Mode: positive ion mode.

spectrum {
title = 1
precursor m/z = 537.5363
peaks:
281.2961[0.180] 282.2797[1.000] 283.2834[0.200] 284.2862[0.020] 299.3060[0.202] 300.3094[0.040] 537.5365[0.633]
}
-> [M+H]+ of C34H68N2O2; a weak lead is N-[2-(hexadecanoylamino)ethyl]hexadecanamide, CCCCCCCCCCCCCCCC(=O)NCCNC(=O)CCCCCCCCCCCCCCC or something close to it. Likely class: Fatty Acyls. Observed at 10.5 min.
Candidates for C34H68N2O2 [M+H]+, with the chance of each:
- N-[2-(hexadecanoylamino)ethyl]hexadecanamide, CCCCCCCCCCCCCCCC(=O)NCCNC(=O)CCCCCCCCCCCCCCC: 0.68
- other: 0.32
Fragment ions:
- 281.2961 = C18H37N2+
- 282.2797 = C18H36NO+
- 299.3060 = C18H39N2O+
- 537.5365 = C34H69N2O2+ precursor

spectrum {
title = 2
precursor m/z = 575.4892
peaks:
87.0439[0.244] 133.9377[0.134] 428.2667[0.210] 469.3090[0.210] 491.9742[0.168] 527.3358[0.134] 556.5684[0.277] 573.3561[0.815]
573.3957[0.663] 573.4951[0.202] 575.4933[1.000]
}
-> Tentative composition C34H68KN2O2+. Another ion of the same compound would help confirm this. Observed at 10.5 min.

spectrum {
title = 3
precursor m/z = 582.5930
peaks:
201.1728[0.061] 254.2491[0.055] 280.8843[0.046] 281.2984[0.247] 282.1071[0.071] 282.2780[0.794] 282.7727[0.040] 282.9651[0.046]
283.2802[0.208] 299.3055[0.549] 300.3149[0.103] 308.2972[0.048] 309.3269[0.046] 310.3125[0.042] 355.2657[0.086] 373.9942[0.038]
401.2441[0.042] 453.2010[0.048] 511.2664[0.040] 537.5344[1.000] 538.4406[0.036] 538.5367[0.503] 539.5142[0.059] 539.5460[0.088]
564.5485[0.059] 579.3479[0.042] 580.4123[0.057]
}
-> [M+NH4]+ of C36H72N2O2; a weak lead is N-[2-(hexadecanoylamino)ethyl]octadecanamide, CCCCCCCCCCCCCCCCCC(=O)NCCNC(=O)CCCCCCCCCCCCCCC or something close to it. Observed at 10.5 min.
Candidates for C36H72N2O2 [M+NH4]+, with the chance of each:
- N-[2-(hexadecanoylamino)ethyl]octadecanamide, CCCCCCCCCCCCCCCCCC(=O)NCCNC(=O)CCCCCCCCCCCCCCC: 0.68
- other: 0.32
Fragment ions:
- 282.2780 = C18H36NO+
- 299.3055 = C18H39N2O+
- 309.3269 = C20H41N2+
- 537.5344 = C34H69N2O2+ (loss of C2H7N)

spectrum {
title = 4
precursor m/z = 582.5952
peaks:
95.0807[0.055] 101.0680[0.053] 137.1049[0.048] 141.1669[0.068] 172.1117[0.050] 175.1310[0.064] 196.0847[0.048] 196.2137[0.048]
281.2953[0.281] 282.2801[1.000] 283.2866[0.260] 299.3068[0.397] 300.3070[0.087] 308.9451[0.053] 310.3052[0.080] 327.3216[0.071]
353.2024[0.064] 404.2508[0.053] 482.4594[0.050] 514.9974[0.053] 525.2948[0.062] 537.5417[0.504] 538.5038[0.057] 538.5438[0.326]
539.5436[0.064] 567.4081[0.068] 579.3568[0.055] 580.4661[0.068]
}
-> [M+NH4]+ of C36H72N2O2; a weak lead is N-[2-(hexadecanoylamino)ethyl]octadecanamide, CCCCCCCCCCCCCCCCCC(=O)NCCNC(=O)CCCCCCCCCCCCCCC or something close to it. A better scan would help confirm this. Observed at 10.5 min.
Candidates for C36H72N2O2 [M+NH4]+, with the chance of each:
- N-[2-(hexadecanoylamino)ethyl]octadecanamide, CCCCCCCCCCCCCCCCCC(=O)NCCNC(=O)CCCCCCCCCCCCCCC: 0.67
- other: 0.33
Fragment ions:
- 281.2953 = C18H37N2+
- 282.2801 = C18H36NO+
- 299.3068 = C18H39N2O+

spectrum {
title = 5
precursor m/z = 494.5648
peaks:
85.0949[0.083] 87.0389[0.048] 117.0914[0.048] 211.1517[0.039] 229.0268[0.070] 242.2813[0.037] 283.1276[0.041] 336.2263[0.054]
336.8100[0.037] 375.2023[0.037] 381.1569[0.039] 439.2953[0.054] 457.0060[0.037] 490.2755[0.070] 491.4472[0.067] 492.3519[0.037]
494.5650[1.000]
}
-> Tentative composition C34H72N+. A better scan would help confirm this. Observed at 10.4 min.

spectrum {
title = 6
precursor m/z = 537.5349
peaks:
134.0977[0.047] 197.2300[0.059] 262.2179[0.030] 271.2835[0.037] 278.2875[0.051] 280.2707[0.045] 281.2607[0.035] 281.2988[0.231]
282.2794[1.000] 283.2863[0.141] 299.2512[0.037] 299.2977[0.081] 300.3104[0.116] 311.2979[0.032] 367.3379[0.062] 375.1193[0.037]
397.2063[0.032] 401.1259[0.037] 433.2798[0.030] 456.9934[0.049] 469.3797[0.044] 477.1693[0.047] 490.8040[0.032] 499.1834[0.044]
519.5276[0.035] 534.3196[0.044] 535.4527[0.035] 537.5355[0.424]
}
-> [M+H]+ of C34H68N2O2; a weak lead is N-[2-(hexadecanoylamino)ethyl]hexadecanamide, CCCCCCCCCCCCCCCC(=O)NCCNC(=O)CCCCCCCCCCCCCCC or something close to it. Likely class: Fatty Acyls. A better scan would help confirm this. Observed at 10.4 min.
Candidates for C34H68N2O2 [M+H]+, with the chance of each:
- N-[2-(hexadecanoylamino)ethyl]hexadecanamide, CCCCCCCCCCCCCCCC(=O)NCCNC(=O)CCCCCCCCCCCCCCC: 0.53
- other: 0.47
Fragment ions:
- 282.2794 = C18H36NO+
- 537.5355 = C34H69N2O2+ precursor

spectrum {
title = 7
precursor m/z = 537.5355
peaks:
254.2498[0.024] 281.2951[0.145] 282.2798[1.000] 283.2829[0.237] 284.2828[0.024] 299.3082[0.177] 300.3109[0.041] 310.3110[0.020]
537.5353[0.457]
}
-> [M+H]+ of C34H68N2O2; a weak lead is N-[2-(hexadecanoylamino)ethyl]hexadecanamide, CCCCCCCCCCCCCCCC(=O)NCCNC(=O)CCCCCCCCCCCCCCC or something close to it. Likely class: Fatty Acyls. Observed at 10.4 min.
Candidates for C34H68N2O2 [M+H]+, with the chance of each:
- N-[2-(hexadecanoylamino)ethyl]hexadecanamide, CCCCCCCCCCCCCCCC(=O)NCCNC(=O)CCCCCCCCCCCCCCC: 0.68
- other: 0.32
Fragment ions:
- 281.2951 = C18H37N2+
- 282.2798 = C18H36NO+
- 537.5353 = C34H69N2O2+ precursor

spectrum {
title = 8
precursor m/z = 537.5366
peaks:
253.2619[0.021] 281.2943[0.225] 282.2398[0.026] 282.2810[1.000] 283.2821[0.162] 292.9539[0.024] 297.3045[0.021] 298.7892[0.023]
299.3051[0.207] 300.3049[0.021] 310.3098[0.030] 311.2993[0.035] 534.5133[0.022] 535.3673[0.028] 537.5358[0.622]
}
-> Composition C34H69N2O2+; not identified further. A better scan would help confirm this. Observed at 10.4 min.

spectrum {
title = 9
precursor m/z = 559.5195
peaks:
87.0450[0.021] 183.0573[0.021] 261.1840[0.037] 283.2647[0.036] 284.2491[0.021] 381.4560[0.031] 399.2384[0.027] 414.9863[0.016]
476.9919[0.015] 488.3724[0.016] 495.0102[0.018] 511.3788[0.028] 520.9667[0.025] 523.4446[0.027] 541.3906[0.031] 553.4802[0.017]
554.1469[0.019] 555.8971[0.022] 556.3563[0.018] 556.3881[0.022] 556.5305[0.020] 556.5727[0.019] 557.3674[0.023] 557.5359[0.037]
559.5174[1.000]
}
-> Tentative composition C34H68N2NaO2+. Another ion of the same compound would help confirm this. Observed at 10.4 min.

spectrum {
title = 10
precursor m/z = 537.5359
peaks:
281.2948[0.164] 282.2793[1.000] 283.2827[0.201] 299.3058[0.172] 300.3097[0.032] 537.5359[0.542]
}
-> [M+H]+ of C34H68N2O2; a weak lead is N-[2-(hexadecanoylamino)ethyl]hexadecanamide, CCCCCCCCCCCCCCCC(=O)NCCNC(=O)CCCCCCCCCCCCCCC or something close to it. Likely class: Fatty Acyls. Observed at 10.5 min.
Candidates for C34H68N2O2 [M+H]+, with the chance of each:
- N-[2-(hexadecanoylamino)ethyl]hexadecanamide, CCCCCCCCCCCCCCCC(=O)NCCNC(=O)CCCCCCCCCCCCCCC: 0.68
- other: 0.32
Fragment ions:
- 281.2948 = C18H37N2+
- 282.2793 = C18H36NO+
- 299.3058 = C18H39N2O+
- 537.5359 = C34H69N2O2+ precursor

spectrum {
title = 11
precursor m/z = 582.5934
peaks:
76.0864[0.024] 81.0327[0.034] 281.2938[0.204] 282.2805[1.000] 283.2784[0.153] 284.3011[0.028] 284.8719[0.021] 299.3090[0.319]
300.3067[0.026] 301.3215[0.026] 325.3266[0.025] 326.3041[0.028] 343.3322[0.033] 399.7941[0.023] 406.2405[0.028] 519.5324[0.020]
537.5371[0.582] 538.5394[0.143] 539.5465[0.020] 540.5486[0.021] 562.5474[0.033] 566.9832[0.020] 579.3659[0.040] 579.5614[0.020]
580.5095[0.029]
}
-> Tentative composition C36H76N3O2+. Observed at 10.5 min.

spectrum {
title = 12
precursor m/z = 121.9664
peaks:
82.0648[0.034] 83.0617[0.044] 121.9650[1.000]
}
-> Reads as inorganic or metal-containing ion. A better scan would help confirm this. Observed at 10.4 min.

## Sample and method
MS platform: maXis
Study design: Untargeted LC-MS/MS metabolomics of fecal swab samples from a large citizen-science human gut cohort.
Run type: blank
Data set: AmericanGut3K dataset
Tags: Fecal
MassIVE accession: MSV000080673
